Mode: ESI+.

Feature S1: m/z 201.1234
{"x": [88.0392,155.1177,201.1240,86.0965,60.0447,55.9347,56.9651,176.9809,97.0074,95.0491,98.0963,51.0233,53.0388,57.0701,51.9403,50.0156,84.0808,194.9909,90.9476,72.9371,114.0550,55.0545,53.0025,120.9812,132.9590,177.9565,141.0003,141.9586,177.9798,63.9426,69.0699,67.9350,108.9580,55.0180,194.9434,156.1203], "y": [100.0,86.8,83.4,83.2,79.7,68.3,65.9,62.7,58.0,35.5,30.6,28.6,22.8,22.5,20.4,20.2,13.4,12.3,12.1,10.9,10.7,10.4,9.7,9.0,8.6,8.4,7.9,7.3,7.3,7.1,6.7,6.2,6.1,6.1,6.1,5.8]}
[M+H]+ of C9H16N2O3; best candidate, uncertain: 2-[(2-oxo-2-piperidin-1-ylethyl)amino]acetic acid, O=C(O)CNCC(=O)N1CCCCC1. (p = 0.51). It comes off at 159 s.
Peaks: 50.0156 C4H2+• | 51.0233 C4H3+ (C5H14N2O3 lost) | 53.0025 C3HO+ (C6H16N2O2 lost) | 53.0388 C4H5+ (C5H12N2O3 lost) | 55.0180 C3H3O+ (C6H14N2O2 lost) | 55.0545 C4H7+ (C5H10N2O3 lost) | 57.0701 C4H9+ (C5H8N2O3 lost) | 60.0447 C2H6NO+ (C7H11NO2 lost) | 69.0699 C5H9+ (C4H8N2O3 lost) | 84.0808 C5H10N+ (C4H7NO3 lost) | 86.0965 C5H12N+ (C4H5NO3 lost) | 88.0392 C3H6NO2+ (C6H11NO lost) | 95.0491 C6H7O+ (C3H10N2O2 lost) | 98.0963 C6H12N+ (C3H5NO3 lost) | 114.0550 C5H8NO2+ (C4H9NO lost) | 155.1177 C8H15N2O+ (CH2O2 lost) | 201.1240 C9H17N2O3+ (precursor)
Candidates for C9H16N2O3 [M+H]+, with the chance of each: 2-[(2-oxo-2-piperidin-1-ylethyl)amino]acetic acid, O=C(O)CNCC(=O)N1CCCCC1, p=51% | not listed, p=49%

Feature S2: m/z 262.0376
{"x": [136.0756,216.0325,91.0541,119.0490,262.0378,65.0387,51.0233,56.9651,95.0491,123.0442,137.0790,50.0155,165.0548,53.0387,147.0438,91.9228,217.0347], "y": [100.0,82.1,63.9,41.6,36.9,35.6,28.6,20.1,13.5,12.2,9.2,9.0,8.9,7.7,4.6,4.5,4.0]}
[M+H]+ of C9H11NO6S; best candidate, uncertain: tyrosine O-sulfate, NC(Cc1ccc(OS(=O)(=O)O)cc1)C(=O)O. (p = 0.68). It comes off at 113 s.
Peaks: 51.0233 C4H3+ | 53.0387 C4H5+ | 65.0387 C5H5+ (C4H7NO6S lost) | 91.0541 C7H7+ (C2H5NO6S lost) | 95.0491 C6H7O+ (C3H5NO5S lost) | 119.0490 C8H7O+ (CH5NO5S lost) | 123.0442 C7H7O2+ (C2H5NO4S lost) | 136.0756 C8H10NO+ (CH2O5S lost) | 165.0548 C9H9O3+ (H3NO3S lost) | 216.0325 C8H10NO4S+ (CH2O2 lost) | 262.0378 C9H12NO6S+ (precursor)
Candidates for C9H11NO6S [M+H]+, with the chance of each: tyrosine O-sulfate, NC(Cc1ccc(OS(=O)(=O)O)cc1)C(=O)O, p=68% | not listed, p=32%

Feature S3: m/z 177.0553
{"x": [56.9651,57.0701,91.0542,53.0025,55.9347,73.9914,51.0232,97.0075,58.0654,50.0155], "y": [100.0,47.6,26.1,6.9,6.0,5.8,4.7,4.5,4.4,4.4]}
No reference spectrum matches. No formula scored well. Losses from the precursor: C3H2O3 to 91.0542. By mass alone: 91.0542 C7H7+. Possible markers: 91.0542 (benzyl or tropylium). It comes off at 274 s.

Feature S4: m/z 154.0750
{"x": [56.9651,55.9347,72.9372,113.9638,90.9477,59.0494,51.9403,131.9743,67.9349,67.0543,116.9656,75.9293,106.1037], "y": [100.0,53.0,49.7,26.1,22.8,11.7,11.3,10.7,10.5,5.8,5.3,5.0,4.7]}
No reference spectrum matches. No formula scored well. By mass alone: 59.0494 C3H7O+. It comes off at 224 s.

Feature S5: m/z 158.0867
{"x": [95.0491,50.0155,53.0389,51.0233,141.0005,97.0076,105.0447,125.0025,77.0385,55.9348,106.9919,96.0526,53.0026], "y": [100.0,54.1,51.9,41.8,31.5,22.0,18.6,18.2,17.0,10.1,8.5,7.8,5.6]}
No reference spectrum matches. No formula scored well. It comes off at 163 s.

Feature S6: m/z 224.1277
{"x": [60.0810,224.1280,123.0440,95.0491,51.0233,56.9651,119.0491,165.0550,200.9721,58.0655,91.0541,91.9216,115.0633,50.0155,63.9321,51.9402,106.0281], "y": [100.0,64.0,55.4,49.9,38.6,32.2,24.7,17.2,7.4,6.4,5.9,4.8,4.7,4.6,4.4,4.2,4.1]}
[M]+ of C12H18NO3; best candidate, uncertain: tyrosine betaine, C[N+](C)(C)C(Cc1ccc(O)cc1)C(=O)O. Likely class: Carboxylic acids and derivatives. (p = 0.65). It comes off at 134 s.
Peaks: 51.0233 C4H3+ (C8H15NO3 lost) | 58.0655 C3H8N+ (C9H10O3 lost) | 60.0810 C3H10N+ (C9H8O3 lost) | 91.0541 C7H7+ (C5H11NO3 lost) | 95.0491 C6H7O+ (C6H11NO2 lost) | 106.0281 C6H4NO+ (C6H14O2 lost) | 119.0491 C8H7O+ (C4H11NO2 lost) | 123.0440 C7H7O2+ (C5H11NO lost) | 165.0550 C9H9O3+ (C3H9N lost) | 224.1280 C12H18NO3+ (precursor)
Candidates for C12H18NO3 [M]+, with the chance of each: tyrosine betaine, C[N+](C)(C)C(Cc1ccc(O)cc1)C(=O)O, p=65% | not listed, p=35%

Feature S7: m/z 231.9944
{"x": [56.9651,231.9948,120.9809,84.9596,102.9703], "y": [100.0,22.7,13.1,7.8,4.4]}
Likely inorganic or metal-containing ion. (p = 0.80). It comes off at 280 s.

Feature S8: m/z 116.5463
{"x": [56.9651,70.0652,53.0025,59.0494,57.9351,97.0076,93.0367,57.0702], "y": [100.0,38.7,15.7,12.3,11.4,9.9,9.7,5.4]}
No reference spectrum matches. No formula scored well. It comes off at 203 s.

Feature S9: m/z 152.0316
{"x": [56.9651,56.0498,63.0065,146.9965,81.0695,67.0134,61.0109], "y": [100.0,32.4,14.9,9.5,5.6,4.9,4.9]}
Best ion formula, uncertain: C5H7NNaO3+. Another ion of the same compound would help confirm this. Much of the strong signal is not assigned to this ion. It comes off at 102 s.

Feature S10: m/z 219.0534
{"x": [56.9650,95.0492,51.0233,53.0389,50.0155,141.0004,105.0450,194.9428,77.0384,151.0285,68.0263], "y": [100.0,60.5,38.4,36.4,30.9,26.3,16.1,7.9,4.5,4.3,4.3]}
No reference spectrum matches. No formula scored well. By mass alone: 105.0450 C6H5N2+, 95.0492 C6H7O+, 53.0389 C4H5+, 51.0233 C4H3+. It comes off at 164 s.

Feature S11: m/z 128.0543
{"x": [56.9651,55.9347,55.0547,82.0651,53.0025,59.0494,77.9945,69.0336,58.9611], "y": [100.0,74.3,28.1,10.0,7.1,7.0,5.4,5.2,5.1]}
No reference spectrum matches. No formula scored well. By mass alone: 82.0651 C5H8N+, 59.0494 C3H7O+, 55.0547 C4H7+. It comes off at 223 s.

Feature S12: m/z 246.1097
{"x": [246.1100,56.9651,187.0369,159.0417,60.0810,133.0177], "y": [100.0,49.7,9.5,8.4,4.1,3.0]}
The ion is C12H17NNaO3+. Another ion of the same compound would help confirm this. It comes off at 134 s.

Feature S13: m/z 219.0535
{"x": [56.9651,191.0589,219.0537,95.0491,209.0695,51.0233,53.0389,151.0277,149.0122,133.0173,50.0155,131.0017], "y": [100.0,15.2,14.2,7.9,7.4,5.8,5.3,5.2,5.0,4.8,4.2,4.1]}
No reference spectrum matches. No formula scored well. Losses from the precursor: CO to 191.0589. By mass alone: 95.0491 C6H7O+, 53.0389 C4H5+, 51.0233 C4H3+. It comes off at 226 s.

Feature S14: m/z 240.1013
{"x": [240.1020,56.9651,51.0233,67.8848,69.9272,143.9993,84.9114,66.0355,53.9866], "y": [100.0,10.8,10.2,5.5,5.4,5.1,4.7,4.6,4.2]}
The ion is C15H14NO2+. This scan alone may not settle the call. It comes off at 199 s.

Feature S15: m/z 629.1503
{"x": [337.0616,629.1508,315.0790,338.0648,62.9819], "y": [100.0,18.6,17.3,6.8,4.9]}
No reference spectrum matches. Tentative formulas, best first: C30H29O15+ 0.71. Top candidate: [M+H]+ of C30H28O15. It comes off at 78 s.

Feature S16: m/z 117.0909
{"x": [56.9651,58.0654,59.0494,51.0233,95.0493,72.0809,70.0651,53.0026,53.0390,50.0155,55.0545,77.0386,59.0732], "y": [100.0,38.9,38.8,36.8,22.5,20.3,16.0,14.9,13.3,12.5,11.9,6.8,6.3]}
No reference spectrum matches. No formula scored well. By mass alone: 72.0809 C4H10N+, 70.0651 C4H8N+, 59.0494 C3H7O+, 58.0654 C3H8N+, 55.0545 C4H7+. Possible markers: 70.0651 (proline immonium). It comes off at 221 s.

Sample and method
Species: Homo sapiens
Acquired on: Q Exactive
Run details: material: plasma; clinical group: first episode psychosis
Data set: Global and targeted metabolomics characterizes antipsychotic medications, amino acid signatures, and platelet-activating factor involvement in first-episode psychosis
